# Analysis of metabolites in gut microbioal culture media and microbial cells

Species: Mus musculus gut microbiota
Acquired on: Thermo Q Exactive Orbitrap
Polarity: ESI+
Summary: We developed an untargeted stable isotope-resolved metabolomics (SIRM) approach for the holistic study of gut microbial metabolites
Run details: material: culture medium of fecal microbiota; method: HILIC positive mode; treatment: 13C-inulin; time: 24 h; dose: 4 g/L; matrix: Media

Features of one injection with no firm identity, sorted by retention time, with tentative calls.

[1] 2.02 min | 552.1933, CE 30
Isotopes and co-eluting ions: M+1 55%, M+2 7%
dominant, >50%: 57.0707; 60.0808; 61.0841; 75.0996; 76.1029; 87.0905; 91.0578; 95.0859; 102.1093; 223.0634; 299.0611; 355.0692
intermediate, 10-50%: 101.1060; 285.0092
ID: Fragments with one fitting formula: 95.0859 C7H11+, 60.0808 C3H10N+. No confident formula. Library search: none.

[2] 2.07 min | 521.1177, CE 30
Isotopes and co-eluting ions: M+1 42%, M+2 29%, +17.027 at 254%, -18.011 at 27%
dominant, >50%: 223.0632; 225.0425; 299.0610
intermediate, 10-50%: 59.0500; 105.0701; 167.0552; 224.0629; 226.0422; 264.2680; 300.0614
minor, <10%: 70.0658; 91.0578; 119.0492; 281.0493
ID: Likely siloxane background ion.

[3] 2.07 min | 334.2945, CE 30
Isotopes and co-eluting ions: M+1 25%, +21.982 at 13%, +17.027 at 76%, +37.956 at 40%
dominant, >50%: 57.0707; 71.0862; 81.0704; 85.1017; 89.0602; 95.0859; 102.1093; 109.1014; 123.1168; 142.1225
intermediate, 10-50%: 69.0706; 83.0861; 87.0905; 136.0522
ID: Tentative composition C18H40NO4+.
Assigned peaks: 142.1225 C8H16NO+ | 123.1168 C9H15+ | 109.1014 C8H13+ | 95.0859 C7H11+ | 85.1017 C6H13+ | 83.0861 C6H11+ | 81.0704 C6H9+ | 71.0862 C5H11+ | 69.0706 C5H9+ | 57.0707 C4H9+

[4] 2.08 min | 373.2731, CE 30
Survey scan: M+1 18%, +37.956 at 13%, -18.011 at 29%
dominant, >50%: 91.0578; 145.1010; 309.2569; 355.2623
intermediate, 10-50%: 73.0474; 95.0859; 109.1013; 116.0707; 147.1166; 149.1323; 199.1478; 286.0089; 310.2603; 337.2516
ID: Mass differences fit H2O to 355.2623, 2 H2O to 337.2516, CH2O2 + H2O to 309.2569. Fragments with one fitting formula: 149.1323 C11H17+, 147.1166 C11H15+, 145.1010 C11H13+, 116.0707 C5H10NO2+, 109.1013 C8H13+, 95.0859 C7H11+. No confident formula. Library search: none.

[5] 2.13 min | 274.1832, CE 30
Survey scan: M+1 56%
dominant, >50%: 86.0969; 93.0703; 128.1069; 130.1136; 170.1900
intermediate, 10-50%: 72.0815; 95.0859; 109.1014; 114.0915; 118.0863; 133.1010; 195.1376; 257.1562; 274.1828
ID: Mass differences fit NH3 to 257.1562. Fragments with one fitting formula: 170.1900 C11H24N+, 128.1069 C7H14NO+, 118.0863 C5H12NO2+, 114.0915 C6H12NO+, 109.1014 C8H13+, 95.0859 C7H11+, 86.0969 C5H12N+, 72.0815 C4H10N+. Possible markers: 86.0969 (leucine or isoleucine immonium). No confident formula. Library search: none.

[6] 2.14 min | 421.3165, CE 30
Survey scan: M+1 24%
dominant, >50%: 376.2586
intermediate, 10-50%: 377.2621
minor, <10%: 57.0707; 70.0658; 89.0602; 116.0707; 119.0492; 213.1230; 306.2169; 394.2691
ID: Tentative composition C23H41N4O3+.
Assigned peaks: 376.2586 C21H34N3O3+ | 306.2169 C17H28N3O2+

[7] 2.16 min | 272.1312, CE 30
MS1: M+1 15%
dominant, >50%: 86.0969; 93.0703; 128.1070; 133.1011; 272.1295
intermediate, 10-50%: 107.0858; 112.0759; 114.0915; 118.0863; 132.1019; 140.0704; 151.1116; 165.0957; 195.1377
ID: Tentative formulas, best first: C13H22NO3S+ 0.77. The first would be C13H21NO3S as [M+H]+. If C13H22NO3S+: fragments: 195.1377 C12H19O2+, 151.1116 C10H15O+, 140.0704 C7H10NO2+, 133.1011 C10H13+, 132.1019 C6H14NO2+, 128.1070 C7H14NO+, 118.0863 C5H12NO2+, 114.0915 C6H12NO+, 112.0759 C6H10NO+, 107.0858 C8H11+, 93.0703 C7H9+, 86.0969 C5H12N+. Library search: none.

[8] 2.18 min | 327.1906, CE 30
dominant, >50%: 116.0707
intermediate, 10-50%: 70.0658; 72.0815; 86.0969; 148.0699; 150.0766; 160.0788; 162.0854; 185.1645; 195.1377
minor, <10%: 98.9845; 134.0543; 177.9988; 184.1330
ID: Ion C16H27N2O5+, likely [M+H]+ of C16H26N2O5; structure open. Class: Carboxylic acids and derivatives. A better scan would help confirm this. The spectrum may be mixed.
Assigned peaks: 195.1377 C12H19O2+ | 185.1645 C10H21N2O+ | 184.1330 C10H18NO2+ | 150.0766 C5H12NO4+ | 116.0707 C5H10NO2+ | 86.0969 C5H12N+ | 72.0815 C4H10N+ | 70.0658 C4H8N+

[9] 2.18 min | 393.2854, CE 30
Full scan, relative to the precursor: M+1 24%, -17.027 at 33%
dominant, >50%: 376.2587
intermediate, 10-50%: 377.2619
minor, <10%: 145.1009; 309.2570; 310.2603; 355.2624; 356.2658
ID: Tentatively CC(C)(C)C(=O)Nc1cc(NC(=O)C(C)(C)C)cc(NC(=O)C(C)(C)C)c1 (C21H33N3O3, [M+NH4]+). Class: Benzene and substituted derivatives. A better scan would help confirm this.
Assigned peaks: 376.2587 C21H34N3O3+
Candidates for C21H33N3O3 [M+NH4]+, with the chance of each: CC(C)(C)C(=O)Nc1cc(NC(=O)C(C)(C)C)cc(NC(=O)C(C)(C)C)c1 (61%) | N-[3,5-bis(2-methylbutanoylamino)phenyl]-2-methylbutanamide, CCC(C)C(=O)Nc1cc(NC(=O)C(C)CC)cc(NC(=O)C(C)CC)c1 (4%) | something else (35%)

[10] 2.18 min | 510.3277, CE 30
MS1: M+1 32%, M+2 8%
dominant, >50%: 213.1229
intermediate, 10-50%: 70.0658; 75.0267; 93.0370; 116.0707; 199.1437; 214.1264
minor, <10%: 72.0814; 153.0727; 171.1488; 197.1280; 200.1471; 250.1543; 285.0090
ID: Tentatively CC(C)C(N)C(=O)NC(C(=O)NC(C(=O)N1CCCC1C(=O)N1CCCC1C(=O)O)C(C)C)C(C)C or a related isomer (C25H43N5O6, [M+H]+).
Assigned peaks: 250.1543 C13H20N3O2+ | 213.1229 C10H17N2O3+ | 199.1437 C10H19N2O2+ | 197.1280 C10H17N2O2+ | 171.1488 C9H19N2O+ | 116.0707 C5H10NO2+ | 72.0814 C4H10N+ | 70.0658 C4H8N+
Candidates for C25H43N5O6 [M+H]+, with the chance of each: CC(C)C(N)C(=O)NC(C(=O)NC(C(=O)N1CCCC1C(=O)N1CCCC1C(=O)O)C(C)C)C(C)C (50%) | something else (50%)

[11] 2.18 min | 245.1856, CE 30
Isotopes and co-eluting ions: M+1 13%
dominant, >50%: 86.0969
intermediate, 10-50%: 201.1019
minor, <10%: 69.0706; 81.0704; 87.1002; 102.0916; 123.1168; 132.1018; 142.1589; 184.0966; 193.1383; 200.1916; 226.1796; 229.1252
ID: Ion C12H25N2O3+, likely [M+H]+ of C12H24N2O3; structure open.
Assigned peaks: 142.1589 C9H20N+ | 132.1018 C6H14NO2+ | 123.1168 C9H15+ | 102.0916 C5H12NO+ | 86.0969 C5H12N+ | 81.0704 C6H9+
Candidates for C12H24N2O3 [M+H]+, with the chance of each: Leucylleucine, CC(C)CC(N)C(=O)NC(CC(C)C)C(=O)O (10%) | H-Leu-Ile-OH, CCC(C)C(NC(=O)C(N)CC(C)C)C(=O)O (8%) | something else (82%)

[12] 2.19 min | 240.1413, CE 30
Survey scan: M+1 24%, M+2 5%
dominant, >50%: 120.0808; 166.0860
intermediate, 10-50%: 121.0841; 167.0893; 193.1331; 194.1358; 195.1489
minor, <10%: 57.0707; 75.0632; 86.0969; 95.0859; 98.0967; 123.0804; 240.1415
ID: Mass differences fit CH2O2 to 194.1358. Fragments with one fitting formula: 123.0804 C8H11O+, 120.0808 C8H10N+, 98.0967 C6H12N+, 95.0859 C7H11+, 86.0969 C5H12N+. Possible markers: 120.0808 (phenylalanine immonium). No confident formula. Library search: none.

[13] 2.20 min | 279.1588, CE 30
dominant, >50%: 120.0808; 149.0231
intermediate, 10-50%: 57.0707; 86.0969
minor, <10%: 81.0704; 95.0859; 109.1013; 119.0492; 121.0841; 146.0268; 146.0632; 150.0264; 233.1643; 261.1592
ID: Fragments with one fitting formula: 120.0808 C8H10N+, 86.0969 C5H12N+, 81.0704 C6H9+. Possible markers: 120.0808 (phenylalanine immonium), 86.0969 (leucine or isoleucine immonium). No confident formula. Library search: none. The spectrum may be mixed.

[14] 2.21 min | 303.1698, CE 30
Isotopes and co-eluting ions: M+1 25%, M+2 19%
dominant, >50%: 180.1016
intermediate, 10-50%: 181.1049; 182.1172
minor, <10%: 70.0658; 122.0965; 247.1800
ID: Tentative composition C17H23N2O3+. The call may need more than this one scan.
Assigned peaks: 182.1172 C10H16NO2+ | 180.1016 C10H14NO2+
Candidates for C17H22N2O3 [M+H]+, with the chance of each: CCC1=C(C)C(=O)NC1=Cc1[nH]c(C)c(CCC(=O)O)c1C (15%) | CCC1=C(CC)C(=Cc2[nH]cc(CCC(=O)O)c2C)NC1=O (3%) | something else (82%)

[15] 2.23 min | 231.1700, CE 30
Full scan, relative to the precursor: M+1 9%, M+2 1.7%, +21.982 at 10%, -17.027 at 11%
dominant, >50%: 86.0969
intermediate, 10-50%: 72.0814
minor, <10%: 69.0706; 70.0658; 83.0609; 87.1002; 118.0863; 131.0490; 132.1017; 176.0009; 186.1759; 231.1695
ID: Tentatively H-Ile-Val-OH, CCC(C)C(N)C(=O)NC(C(=O)O)C(C)C or a related isomer (C11H22N2O3, [M+H]+).
Assigned peaks: 231.1695 C11H23N2O3+ precursor | 86.0969 C5H12N+ | 83.0609 C4H7N2+ | 72.0814 C4H10N+
Candidates for C11H22N2O3 [M+H]+, with the chance of each: H-Ile-Val-OH, CCC(C)C(N)C(=O)NC(C(=O)O)C(C)C (25%) | Leucylvaline, CC(C)CC(N)C(=O)NC(C(=O)O)C(C)C (6%) | something else (69%)

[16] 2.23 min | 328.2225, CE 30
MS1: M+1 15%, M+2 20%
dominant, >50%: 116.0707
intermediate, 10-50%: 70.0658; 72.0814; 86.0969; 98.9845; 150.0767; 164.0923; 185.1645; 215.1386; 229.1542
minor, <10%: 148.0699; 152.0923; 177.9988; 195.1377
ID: Ion C16H30N3O4+, likely [M+H]+ of C16H29N3O4; structure open. Class: Carboxylic acids and derivatives.
Assigned peaks: 229.1542 C11H21N2O3+ | 215.1386 C10H19N2O3+ | 195.1377 C12H19O2+ | 185.1645 C10H21N2O+ | 164.0923 C6H14NO4+ | 152.0923 C5H14NO4+ | 150.0767 C5H12NO4+ | 116.0707 C5H10NO2+ | 86.0969 C5H12N+ | 72.0814 C4H10N+ | 70.0658 C4H8N+
Candidates for C16H29N3O4 [M+H]+, with the chance of each: Val-Leu-Pro, CC(C)CC(NC(=O)C(N)C(C)C)C(=O)N1CCCC1C(=O)O (10%) | Val-Ile-Pro, CCC(C)C(NC(=O)C(N)C(C)C)C(=O)N1CCCC1C(=O)O (4%) | something else (86%)

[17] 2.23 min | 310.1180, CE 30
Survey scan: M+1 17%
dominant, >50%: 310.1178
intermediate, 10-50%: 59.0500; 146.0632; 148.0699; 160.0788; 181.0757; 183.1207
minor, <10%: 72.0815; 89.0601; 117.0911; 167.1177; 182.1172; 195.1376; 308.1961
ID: Mass differences fit C5H7NO3 to 181.0757. Fragments with one fitting formula: 117.0911 C6H13O2+, 89.0601 C4H9O2+, 72.0815 C4H10N+. Possible markers: 89.0601 (polyethylene glycol unit). No confident formula. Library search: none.

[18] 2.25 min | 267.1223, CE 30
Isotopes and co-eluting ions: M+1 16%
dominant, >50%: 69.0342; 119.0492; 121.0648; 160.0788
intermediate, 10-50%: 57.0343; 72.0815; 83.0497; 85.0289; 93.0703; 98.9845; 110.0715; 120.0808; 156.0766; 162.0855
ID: Mass differences fit C6H10O4 to 121.0648. Fragments with one fitting formula: 121.0648 C8H9O+, 120.0808 C8H10N+, 110.0715 C5H8N3+, 93.0703 C7H9+, 85.0289 C4H5O2+, 83.0497 C5H7O+, 72.0815 C4H10N+, 69.0342 C4H5O+. Possible markers: 120.0808 (phenylalanine immonium), 110.0715 (histidine immonium). No confident formula. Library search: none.

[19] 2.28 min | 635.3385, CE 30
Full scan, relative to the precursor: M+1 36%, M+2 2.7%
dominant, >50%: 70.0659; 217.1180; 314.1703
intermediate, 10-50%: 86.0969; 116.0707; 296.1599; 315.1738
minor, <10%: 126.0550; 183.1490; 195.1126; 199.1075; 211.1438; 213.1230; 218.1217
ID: Tentative composition C30H47N6O9+.
Assigned peaks: 314.1703 C14H24N3O5+ | 296.1599 C14H22N3O4+ | 217.1180 C9H17N2O4+ | 213.1230 C10H17N2O3+ | 211.1438 C11H19N2O2+ | 199.1075 C9H15N2O3+ | 195.1126 C10H15N2O2+ | 183.1490 C10H19N2O+ | 126.0550 C6H8NO2+ | 116.0707 C5H10NO2+ | 86.0969 C5H12N+ | 70.0659 C4H8N+

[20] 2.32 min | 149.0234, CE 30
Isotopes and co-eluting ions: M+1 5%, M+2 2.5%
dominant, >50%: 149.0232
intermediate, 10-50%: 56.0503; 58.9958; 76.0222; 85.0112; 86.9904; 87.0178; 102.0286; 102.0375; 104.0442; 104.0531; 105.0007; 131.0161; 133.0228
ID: Tentative composition C8H5O3+. A better scan would help confirm this. Much of the strong signal is not assigned to this ion.

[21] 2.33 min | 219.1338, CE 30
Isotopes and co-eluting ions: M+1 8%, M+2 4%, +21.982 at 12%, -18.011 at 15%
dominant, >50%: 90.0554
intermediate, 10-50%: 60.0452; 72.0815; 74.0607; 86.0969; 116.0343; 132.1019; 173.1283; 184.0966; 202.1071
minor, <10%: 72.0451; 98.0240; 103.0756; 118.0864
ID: Tentatively Pantothenamide, CC(C)(CO)C(O)C(=O)NCCC(N)=O or a related isomer (C9H18N2O4, [M+H]+).
Assigned peaks: 202.1071 C9H16NO4+ | 184.0966 C9H14NO3+ | 173.1283 C8H17N2O2+ | 132.1019 C6H14NO2+ | 118.0864 C5H12NO2+ | 116.0343 C4H6NO3+ | 103.0756 C5H11O2+ | 98.0240 C4H4NO2+ | 90.0554 C3H8NO2+ | 86.0969 C5H12N+ | 74.0607 C3H8NO+ | 72.0815 C4H10N+ | 72.0451 C3H6NO+ | 60.0452 C2H6NO+
Candidates for C9H18N2O4 [M+H]+, with the chance of each: Pantothenamide, CC(C)(CO)C(O)C(=O)NCCC(N)=O (28%) | CC(C)(CN)C(O)C(=O)NCCC(=O)O (4%) | something else (68%)

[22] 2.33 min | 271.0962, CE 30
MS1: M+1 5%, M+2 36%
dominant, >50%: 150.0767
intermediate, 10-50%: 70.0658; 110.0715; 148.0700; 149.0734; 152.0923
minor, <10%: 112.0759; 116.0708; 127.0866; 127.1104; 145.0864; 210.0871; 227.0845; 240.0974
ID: Fragments with one fitting formula: 145.0864 C7H13O3+, 127.0866 C6H11N2O+, 116.0708 C5H10NO2+, 112.0759 C6H10NO+, 110.0715 C5H8N3+, 70.0658 C4H8N+. Possible markers: 110.0715 (histidine immonium), 70.0658 (proline immonium). No confident formula. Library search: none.

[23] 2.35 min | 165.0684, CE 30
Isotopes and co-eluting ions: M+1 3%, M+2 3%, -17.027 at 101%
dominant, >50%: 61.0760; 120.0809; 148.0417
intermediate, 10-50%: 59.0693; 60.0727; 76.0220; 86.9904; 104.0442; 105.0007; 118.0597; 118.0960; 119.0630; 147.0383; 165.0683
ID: Mass differences fit NH3 to 148.0417, CH2O2 to 119.0630. Fragments with one fitting formula: 61.0760 C2H9N2+. No confident formula. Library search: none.

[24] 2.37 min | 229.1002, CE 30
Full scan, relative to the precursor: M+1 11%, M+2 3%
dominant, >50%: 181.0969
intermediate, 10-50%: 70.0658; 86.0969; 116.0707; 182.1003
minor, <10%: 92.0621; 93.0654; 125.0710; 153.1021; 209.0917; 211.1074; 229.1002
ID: Tentatively cyclo(methionylpropyl), CSCCC1NC(=O)C2CCCN2C1=O or a related isomer (C10H16N2O2S, [M+H]+).
Assigned peaks: 229.1002 C10H17N2O2S+ precursor | 181.0969 C9H13N2O2+ | 125.0710 C6H9N2O+ | 116.0707 C5H10NO2+ | 86.0969 C5H12N+ | 70.0658 C4H8N+
Candidates for C10H16N2O2S [M+H]+, with the chance of each: cyclo(methionylpropyl), CSCCC1NC(=O)C2CCCN2C1=O (56%) | something else (44%)

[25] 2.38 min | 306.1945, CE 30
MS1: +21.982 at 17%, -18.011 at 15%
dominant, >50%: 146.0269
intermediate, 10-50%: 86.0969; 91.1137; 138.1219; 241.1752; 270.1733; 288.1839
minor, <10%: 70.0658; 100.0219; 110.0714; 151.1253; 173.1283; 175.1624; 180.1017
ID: Mass differences fit H2O to 288.1839, 2 H2O to 270.1733. Fragments with one fitting formula: 110.0714 C5H8N3+, 86.0969 C5H12N+, 70.0658 C4H8N+. Possible markers: 86.0969 (leucine or isoleucine immonium). No confident formula. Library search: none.

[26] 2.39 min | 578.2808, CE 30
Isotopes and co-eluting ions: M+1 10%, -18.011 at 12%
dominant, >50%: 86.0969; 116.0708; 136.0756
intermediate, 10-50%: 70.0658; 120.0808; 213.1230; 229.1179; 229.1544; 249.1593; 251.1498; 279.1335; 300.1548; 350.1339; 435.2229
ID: Tentatively CC(C)CC(NC(=O)C(CC(=O)O)NC(=O)C(N)Cc1ccc(O)cc1)C(=O)NC(C)C(=O)N1CCCC1C(=O)O or a related isomer (C27H39N5O9, [M+H]+).
Assigned peaks: 435.2229 C21H31N4O6+ | 350.1339 C16H20N3O6+ | 300.1548 C13H22N3O5+ | 279.1335 C14H19N2O4+ | 249.1593 C14H21N2O2+ | 229.1544 C11H21N2O3+ | 229.1179 C10H17N2O4+ | 213.1230 C10H17N2O3+ | 136.0756 C8H10NO+ | 120.0808 C8H10N+ | 116.0708 C5H10NO2+ | 86.0969 C5H12N+ | 70.0658 C4H8N+

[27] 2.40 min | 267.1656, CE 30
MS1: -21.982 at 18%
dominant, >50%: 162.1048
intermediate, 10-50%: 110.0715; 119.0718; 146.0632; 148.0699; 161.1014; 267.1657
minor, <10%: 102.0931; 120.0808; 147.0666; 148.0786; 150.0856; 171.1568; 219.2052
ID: Fragments with one fitting formula: 120.0808 C8H10N+, 110.0715 C5H8N3+. No confident formula. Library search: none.

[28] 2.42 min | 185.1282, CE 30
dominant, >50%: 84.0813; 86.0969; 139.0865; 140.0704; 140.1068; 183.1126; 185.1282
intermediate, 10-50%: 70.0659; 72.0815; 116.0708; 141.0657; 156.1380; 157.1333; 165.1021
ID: Mass differences fit CH3NO to 140.1068, C2H7N to 140.0704, C2H6O to 139.0865. Tentative formulas, best first: C9H17N2O2+ 0.95. The first would be C9H16N2O2 as [M+H]+. If C9H17N2O2+: fragments: 157.1333 C8H17N2O+, 141.0657 C6H9N2O2+, 140.1068 C8H14NO+, 140.0704 C7H10NO2+, 139.0865 C7H11N2O+, 116.0708 C5H10NO2+, 86.0969 C5H12N+, 84.0813 C5H10N+, 72.0815 C4H10N+, 70.0659 C4H8N+. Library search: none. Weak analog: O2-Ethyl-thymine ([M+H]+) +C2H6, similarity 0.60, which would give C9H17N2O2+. The spectrum may be mixed.

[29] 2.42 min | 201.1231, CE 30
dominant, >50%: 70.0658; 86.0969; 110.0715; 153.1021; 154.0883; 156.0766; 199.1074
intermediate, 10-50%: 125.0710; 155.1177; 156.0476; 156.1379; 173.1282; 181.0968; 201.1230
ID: Ion C9H17N2O3+, likely [M+H]+ of C9H16N2O3; structure open. The spectrum may be mixed.
